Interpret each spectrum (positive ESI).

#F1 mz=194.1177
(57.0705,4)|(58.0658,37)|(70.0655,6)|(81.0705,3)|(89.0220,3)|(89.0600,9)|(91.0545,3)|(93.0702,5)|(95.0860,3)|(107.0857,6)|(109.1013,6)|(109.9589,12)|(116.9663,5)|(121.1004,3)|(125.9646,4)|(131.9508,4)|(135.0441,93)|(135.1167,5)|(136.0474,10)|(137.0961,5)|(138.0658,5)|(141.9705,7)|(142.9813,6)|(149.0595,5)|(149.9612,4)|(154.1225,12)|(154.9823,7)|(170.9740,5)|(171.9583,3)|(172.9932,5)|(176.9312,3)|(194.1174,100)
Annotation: Ion C11H16NO2+, likely [M+H]+ of C11H15NO2; structure open. Estimated probability 0.89. Observed at 162 s.
Structure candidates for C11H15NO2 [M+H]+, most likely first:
1,3-Benzodioxolylbutanamine, CCC(N)Cc1ccc2c(c1)OCO2: 0.12
CNC(C)Cc1cccc(C(=O)O)c1 (in silico): 0.03
none of these: 0.85
Peaks:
194.1174: C11H16NO2+ (precursor)
149.0595: C9H9O2+
137.0961: C9H13O+
135.1167: C10H15+
135.0441: C8H7O2+
109.1013: C8H13+
107.0857: C8H11+
93.0702: C7H9+
70.0655: C4H8N+
58.0658: C3H8N+
57.0705: C4H9+

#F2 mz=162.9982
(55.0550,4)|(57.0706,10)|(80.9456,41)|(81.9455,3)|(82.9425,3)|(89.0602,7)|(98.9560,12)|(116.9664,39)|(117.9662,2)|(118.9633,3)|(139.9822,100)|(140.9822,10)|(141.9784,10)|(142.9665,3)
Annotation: Reads as inorganic or metal-containing ion. Estimated probability 0.80. Observed at 163 s.

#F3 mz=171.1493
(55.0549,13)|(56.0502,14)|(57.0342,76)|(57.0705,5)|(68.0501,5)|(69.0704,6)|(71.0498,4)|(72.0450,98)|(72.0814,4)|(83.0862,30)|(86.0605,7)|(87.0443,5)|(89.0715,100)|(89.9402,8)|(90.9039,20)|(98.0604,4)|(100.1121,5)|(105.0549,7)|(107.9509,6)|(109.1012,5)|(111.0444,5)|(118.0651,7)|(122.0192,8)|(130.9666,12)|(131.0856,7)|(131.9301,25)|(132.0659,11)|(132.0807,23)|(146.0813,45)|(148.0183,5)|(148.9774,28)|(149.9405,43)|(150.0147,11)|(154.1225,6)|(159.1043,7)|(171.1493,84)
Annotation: Ion C9H19N2O+, likely [M+H]+ of C9H18N2O; structure open. Estimated probability 0.81. Observed at 164 s.
Peaks:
171.1493: C9H19N2O+ (precursor)
154.1225: C9H16NO+
109.1012: C8H13+
100.1121: C6H14N+
89.0715: C3H9N2O+
86.0605: C4H8NO+
83.0862: C6H11+
72.0450: C3H6NO+
69.0704: C5H9+
68.0501: C4H6N+
57.0705: C4H9+
57.0342: C3H5O+
56.0502: C3H6N+
55.0549: C4H7+

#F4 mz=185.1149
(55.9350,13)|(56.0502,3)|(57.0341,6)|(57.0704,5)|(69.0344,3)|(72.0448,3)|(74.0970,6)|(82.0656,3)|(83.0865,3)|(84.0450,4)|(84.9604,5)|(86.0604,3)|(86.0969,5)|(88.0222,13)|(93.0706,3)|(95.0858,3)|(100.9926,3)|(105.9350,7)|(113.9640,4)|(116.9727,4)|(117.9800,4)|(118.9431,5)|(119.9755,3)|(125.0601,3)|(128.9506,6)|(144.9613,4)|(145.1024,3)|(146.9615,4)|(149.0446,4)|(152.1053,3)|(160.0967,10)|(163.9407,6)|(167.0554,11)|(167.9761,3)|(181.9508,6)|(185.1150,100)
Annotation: Reads as inorganic or metal-containing ion. This scan alone may not settle the call. Estimated probability 0.78. Observed at 157 s.

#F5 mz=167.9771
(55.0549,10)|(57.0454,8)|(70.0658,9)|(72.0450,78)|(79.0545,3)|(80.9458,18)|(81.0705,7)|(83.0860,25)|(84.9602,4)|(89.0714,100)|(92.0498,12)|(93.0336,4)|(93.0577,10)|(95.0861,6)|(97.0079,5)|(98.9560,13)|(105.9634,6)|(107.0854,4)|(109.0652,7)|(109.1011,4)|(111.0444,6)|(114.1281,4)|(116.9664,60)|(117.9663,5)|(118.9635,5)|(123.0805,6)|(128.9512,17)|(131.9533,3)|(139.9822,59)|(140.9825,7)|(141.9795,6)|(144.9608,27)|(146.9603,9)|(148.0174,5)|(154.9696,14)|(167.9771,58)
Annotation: Precursor loses CO to 139.9822. No confident formula. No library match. Observed at 154 s.

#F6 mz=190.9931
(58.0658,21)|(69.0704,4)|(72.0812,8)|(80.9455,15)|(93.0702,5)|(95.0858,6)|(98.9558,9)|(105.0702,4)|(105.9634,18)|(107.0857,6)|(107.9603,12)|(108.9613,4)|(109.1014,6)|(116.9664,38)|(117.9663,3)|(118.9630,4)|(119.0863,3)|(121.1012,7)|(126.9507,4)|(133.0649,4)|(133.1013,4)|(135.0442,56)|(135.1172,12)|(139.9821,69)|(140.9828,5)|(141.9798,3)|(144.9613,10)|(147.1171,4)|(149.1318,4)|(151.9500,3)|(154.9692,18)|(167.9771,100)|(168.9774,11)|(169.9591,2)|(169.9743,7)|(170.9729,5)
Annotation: Reads as inorganic or metal-containing ion. Estimated probability 0.80. Observed at 154 s.

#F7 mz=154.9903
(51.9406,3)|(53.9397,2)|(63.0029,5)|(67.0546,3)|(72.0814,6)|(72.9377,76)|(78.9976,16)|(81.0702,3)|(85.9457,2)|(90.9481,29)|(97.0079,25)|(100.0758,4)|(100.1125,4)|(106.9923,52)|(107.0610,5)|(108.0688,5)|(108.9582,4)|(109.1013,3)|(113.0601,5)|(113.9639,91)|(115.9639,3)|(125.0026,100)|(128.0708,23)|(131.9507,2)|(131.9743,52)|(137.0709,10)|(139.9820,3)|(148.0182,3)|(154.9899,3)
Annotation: Likely iron adduct ion: FeC4H7N2O+. Estimated probability 0.90. Observed at 164 s.

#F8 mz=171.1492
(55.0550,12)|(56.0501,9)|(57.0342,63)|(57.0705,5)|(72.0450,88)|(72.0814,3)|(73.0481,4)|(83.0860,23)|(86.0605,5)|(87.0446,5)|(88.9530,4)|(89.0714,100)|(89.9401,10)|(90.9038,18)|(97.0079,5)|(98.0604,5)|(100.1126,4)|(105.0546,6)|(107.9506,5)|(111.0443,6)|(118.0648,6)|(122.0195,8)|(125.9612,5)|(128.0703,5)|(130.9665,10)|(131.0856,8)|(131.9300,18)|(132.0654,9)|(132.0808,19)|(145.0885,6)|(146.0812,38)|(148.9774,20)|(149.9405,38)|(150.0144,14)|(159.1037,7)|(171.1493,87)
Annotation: Ion C9H19N2O+, likely [M+H]+ of C9H18N2O; structure open. Estimated probability 0.81. Observed at 153 s.
Peaks:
171.1493: C9H19N2O+ (precursor)
98.0604: C5H8NO+
89.0714: C3H9N2O+
86.0605: C4H8NO+
83.0860: C6H11+
72.0450: C3H6NO+
57.0705: C4H9+
57.0342: C3H5O+
56.0501: C3H6N+
55.0550: C4H7+

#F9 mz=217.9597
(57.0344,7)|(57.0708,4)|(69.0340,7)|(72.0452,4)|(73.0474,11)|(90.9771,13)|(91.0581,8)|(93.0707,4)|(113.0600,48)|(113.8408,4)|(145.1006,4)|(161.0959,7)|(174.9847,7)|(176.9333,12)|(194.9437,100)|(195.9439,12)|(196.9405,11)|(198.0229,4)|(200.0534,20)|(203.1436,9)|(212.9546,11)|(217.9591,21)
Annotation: Reads as inorganic or metal-containing ion. This scan alone may not settle the call. Estimated probability 0.78. Observed at 158 s.

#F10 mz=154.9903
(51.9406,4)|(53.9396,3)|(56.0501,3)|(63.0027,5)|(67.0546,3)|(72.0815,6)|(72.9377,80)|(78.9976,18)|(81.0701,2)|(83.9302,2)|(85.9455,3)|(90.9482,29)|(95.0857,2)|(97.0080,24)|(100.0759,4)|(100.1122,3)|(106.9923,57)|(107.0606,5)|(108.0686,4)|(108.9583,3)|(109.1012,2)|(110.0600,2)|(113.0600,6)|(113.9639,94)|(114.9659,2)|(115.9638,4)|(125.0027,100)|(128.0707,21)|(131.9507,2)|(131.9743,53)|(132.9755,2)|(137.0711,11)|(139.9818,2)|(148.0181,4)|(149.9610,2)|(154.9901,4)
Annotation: Likely iron adduct ion: FeC4H7N2O+. Estimated probability 0.90. Observed at 158 s.

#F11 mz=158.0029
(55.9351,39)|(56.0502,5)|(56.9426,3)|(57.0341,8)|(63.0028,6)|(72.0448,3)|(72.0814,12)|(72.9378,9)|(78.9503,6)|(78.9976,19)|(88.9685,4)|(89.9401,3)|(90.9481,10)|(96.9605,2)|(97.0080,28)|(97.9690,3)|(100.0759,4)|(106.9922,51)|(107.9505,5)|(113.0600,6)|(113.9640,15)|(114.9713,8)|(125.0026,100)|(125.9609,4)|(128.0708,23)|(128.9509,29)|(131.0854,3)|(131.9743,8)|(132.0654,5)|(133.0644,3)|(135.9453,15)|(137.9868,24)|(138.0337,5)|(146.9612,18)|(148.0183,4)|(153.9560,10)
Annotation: No confident formula. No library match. Observed at 161 s.

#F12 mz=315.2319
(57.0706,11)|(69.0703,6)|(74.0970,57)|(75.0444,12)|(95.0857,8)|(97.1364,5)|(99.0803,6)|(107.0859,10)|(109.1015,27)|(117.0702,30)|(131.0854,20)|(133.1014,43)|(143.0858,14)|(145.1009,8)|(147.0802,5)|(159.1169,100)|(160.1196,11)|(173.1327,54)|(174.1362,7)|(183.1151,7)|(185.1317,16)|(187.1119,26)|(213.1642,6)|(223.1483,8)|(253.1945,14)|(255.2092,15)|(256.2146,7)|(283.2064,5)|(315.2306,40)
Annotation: [M+H]+ of C21H30O2; a weak lead is Methyl dehydroabietate, COC(=O)C1(C)CCCC2(C)c3ccc(C(C)C)cc3CCC12 or something close to it. Estimated probability 0.51. Observed at 158 s.
Structure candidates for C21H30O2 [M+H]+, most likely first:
Methyl dehydroabietate, COC(=O)C1(C)CCCC2(C)c3ccc(C(C)C)cc3CCC12: 0.27
none of these: 0.73
Peaks:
315.2306: C21H31O2+ (precursor)
283.2064: C20H27O+
213.1642: C16H21+
187.1119: C13H15O+
173.1327: C13H17+
159.1169: C12H15+
147.0802: C10H11O+
145.1009: C11H13+
143.0858: C11H11+
133.1014: C10H13+
131.0854: C10H11+
117.0702: C9H9+
109.1015: C8H13+
107.0859: C8H11+
99.0803: C6H11O+
95.0857: C7H11+
75.0444: C3H7O2+
69.0703: C5H9+
57.0706: C4H9+

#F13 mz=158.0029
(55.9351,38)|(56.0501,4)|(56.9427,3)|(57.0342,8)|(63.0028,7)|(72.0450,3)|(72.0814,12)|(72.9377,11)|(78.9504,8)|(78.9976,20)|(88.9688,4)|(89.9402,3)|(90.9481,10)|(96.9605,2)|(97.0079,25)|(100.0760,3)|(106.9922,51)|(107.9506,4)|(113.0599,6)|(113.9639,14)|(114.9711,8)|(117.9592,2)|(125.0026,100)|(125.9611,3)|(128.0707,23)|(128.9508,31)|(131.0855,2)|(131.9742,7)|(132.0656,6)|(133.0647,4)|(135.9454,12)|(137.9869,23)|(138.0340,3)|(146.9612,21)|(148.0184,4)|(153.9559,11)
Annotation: No confident formula. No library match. Observed at 155 s.

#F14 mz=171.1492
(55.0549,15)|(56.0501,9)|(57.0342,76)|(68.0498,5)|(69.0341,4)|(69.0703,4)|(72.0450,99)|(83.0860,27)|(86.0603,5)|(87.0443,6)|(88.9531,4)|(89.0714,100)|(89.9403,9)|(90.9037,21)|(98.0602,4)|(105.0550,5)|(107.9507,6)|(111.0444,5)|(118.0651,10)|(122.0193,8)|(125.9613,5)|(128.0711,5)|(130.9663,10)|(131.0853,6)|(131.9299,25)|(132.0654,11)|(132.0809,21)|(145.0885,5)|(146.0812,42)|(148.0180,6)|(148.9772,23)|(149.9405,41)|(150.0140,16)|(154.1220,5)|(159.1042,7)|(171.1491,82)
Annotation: Ion C9H19N2O+, likely [M+H]+ of C9H18N2O; structure open. Estimated probability 0.81. Observed at 159 s.
Peaks:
171.1491: C9H19N2O+ (precursor)
98.0602: C5H8NO+
89.0714: C3H9N2O+
86.0603: C4H8NO+
83.0860: C6H11+
72.0450: C3H6NO+
69.0703: C5H9+
69.0341: C4H5O+
68.0498: C4H6N+
57.0342: C3H5O+
56.0501: C3H6N+
55.0549: C4H7+

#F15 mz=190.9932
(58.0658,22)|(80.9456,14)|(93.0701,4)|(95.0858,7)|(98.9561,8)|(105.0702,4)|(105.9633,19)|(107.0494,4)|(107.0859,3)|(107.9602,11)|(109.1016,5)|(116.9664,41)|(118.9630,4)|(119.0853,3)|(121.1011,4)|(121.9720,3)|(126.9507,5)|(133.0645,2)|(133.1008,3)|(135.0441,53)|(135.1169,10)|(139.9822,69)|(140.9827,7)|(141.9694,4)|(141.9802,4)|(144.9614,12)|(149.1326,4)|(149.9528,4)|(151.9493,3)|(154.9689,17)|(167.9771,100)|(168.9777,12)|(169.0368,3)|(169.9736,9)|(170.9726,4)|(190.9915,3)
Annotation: Reads as inorganic or metal-containing ion. Estimated probability 0.80. Observed at 159 s.

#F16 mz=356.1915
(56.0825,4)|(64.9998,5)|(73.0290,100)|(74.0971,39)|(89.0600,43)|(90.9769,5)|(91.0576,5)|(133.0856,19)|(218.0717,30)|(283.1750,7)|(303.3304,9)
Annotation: Ion formula probably C14H30NO9+. Estimated probability 0.80. Observed at 156 s.
Peaks:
283.1750: C12H27O7+
133.0856: C6H13O3+
89.0600: C4H9O2+
73.0290: C3H5O2+

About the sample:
Source given for the study: environmental samples
Mass spectrometer: Q Exactive HF
Preparation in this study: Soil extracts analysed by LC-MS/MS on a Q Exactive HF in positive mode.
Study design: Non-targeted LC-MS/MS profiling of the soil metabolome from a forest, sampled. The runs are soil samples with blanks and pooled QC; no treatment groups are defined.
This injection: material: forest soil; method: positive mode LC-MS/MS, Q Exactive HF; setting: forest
Study: Tuebingen Forest Soil Meta-Metabolome
